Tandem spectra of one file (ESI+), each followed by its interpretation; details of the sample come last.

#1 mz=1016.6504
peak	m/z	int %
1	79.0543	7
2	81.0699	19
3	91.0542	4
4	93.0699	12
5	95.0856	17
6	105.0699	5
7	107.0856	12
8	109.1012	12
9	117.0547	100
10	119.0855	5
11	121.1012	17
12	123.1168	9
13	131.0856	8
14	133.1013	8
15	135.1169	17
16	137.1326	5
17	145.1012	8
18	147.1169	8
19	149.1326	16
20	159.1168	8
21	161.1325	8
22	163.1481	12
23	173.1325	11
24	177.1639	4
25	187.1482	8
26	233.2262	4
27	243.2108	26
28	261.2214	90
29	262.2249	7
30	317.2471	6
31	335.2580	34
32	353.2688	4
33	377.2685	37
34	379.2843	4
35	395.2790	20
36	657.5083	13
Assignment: Small ions: 149.1326 C11H17+, 117.0547 C5H9O3+, 95.0856 C7H11+, 93.0699 C7H9+, 81.0699 C6H9+. Eluted at 557 s.

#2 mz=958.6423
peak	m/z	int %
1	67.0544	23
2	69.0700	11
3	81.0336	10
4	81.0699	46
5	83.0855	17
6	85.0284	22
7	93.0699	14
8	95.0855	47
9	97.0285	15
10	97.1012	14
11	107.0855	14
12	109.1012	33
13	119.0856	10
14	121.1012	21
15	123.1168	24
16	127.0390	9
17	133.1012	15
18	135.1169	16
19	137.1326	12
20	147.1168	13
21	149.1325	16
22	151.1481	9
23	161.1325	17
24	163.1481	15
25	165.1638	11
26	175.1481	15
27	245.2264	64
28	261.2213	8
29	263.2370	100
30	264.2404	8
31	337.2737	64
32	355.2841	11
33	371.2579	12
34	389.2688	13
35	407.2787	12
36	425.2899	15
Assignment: Small ions: 123.1168 C9H15+, 109.1012 C8H13+, 95.0855 C7H11+, 81.0699 C6H9+, 67.0544 C5H7+. Eluted at 557 s.

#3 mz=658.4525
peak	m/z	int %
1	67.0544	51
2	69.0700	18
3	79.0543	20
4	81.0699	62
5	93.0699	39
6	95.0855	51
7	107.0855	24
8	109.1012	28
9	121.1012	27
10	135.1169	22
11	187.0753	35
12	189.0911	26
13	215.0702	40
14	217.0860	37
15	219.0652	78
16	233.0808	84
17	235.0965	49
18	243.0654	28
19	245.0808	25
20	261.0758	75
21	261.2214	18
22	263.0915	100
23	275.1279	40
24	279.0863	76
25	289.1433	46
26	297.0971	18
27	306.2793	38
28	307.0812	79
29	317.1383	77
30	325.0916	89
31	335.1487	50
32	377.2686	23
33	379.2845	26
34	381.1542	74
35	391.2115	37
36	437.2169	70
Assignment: Small ions: 109.1012 C8H13+, 95.0855 C7H11+, 93.0699 C7H9+, 81.0699 C6H9+, 67.0544 C5H7+. Eluted at 557 s.

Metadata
Sample origin: Alternaria
Acquired on: Q Exactive
This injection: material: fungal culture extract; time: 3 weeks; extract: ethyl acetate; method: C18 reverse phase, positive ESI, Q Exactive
Study: Chemical and Genetic Fungal Diversity
Repository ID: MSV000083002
